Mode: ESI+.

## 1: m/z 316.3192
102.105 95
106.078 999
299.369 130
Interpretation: Tentative composition C19H42NO2+. This scan alone may not settle the call. It comes off at 675 s.

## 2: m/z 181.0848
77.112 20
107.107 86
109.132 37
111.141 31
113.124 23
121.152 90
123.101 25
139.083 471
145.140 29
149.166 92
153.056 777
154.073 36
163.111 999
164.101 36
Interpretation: Tentative composition C10H13O3+. This scan alone may not settle the call. Much of the strong signal is not assigned to this ion. It comes off at 675 s.

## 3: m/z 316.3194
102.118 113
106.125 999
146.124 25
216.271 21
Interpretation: Tentative composition C19H42NO2+. This scan alone may not settle the call. Much of the strong signal is not assigned to this ion. It comes off at 676 s.

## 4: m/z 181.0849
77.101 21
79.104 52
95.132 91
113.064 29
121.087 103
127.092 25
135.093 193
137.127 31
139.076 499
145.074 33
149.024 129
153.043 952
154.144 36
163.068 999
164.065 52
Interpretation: Tentative composition C10H13O3+. This scan alone may not settle the call. Much of the strong signal is not assigned to this ion. It comes off at 676 s.

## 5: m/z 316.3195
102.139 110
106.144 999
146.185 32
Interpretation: Tentative composition C19H42NO2+. This scan alone may not settle the call. Much of the strong signal is not assigned to this ion. It comes off at 677 s.

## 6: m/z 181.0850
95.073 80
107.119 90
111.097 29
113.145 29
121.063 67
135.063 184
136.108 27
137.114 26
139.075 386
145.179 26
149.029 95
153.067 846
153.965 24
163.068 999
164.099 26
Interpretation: Tentative composition C10H13O3+. This scan alone may not settle the call. Much of the strong signal is not assigned to this ion. It comes off at 677 s.

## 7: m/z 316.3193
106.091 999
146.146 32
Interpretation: Tentative composition C19H42NO2+. This scan alone may not settle the call. Much of the strong signal is not assigned to this ion. It comes off at 678 s.

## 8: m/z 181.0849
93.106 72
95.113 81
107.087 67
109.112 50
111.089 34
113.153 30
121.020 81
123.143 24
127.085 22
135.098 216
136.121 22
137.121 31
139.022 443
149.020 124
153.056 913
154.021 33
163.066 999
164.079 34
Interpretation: Tentative composition C10H13O3+. This scan alone may not settle the call. Much of the strong signal is not assigned to this ion. It comes off at 678 s.

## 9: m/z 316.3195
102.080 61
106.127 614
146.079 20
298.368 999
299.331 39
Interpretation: Tentative composition C19H42NO2+. This scan alone may not settle the call. Much of the strong signal is not assigned to this ion. It comes off at 678 s.

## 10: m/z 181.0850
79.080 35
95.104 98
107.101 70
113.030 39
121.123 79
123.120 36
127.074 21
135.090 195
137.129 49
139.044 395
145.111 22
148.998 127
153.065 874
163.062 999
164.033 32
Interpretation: Tentative composition C10H13O3+. This scan alone may not settle the call. Much of the strong signal is not assigned to this ion. It comes off at 679 s.

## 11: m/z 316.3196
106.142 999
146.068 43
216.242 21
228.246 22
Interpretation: Tentative composition C19H42NO2+. This scan alone may not settle the call. Much of the strong signal is not assigned to this ion. It comes off at 679 s.

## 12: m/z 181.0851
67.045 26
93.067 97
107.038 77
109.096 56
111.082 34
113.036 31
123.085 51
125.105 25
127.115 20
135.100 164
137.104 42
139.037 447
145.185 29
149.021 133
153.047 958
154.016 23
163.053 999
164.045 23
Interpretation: Tentative composition C10H13O3+. This scan alone may not settle the call. Much of the strong signal is not assigned to this ion. It comes off at 680 s.

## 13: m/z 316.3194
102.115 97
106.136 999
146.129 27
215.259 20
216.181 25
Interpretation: Tentative composition C19H42NO2+. This scan alone may not settle the call. Much of the strong signal is not assigned to this ion. It comes off at 680 s.

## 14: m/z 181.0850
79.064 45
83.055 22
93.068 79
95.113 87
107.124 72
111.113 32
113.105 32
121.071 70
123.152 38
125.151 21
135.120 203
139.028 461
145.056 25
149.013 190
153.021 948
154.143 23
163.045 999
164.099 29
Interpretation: Tentative composition C10H13O3+. This scan alone may not settle the call. Much of the strong signal is not assigned to this ion. It comes off at 680 s.

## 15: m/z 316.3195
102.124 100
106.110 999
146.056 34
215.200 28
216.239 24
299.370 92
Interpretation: Tentative composition C19H42NO2+. This scan alone may not settle the call. Much of the strong signal is not assigned to this ion. It comes off at 681 s.

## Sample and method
Organism or sample type: Homo sapiens
Acquired on: LTQ Orbitrap Velos (Thermo Scientific)
Preparation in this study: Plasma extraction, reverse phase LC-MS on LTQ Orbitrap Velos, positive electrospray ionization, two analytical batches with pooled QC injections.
Material: maternal plasma
Data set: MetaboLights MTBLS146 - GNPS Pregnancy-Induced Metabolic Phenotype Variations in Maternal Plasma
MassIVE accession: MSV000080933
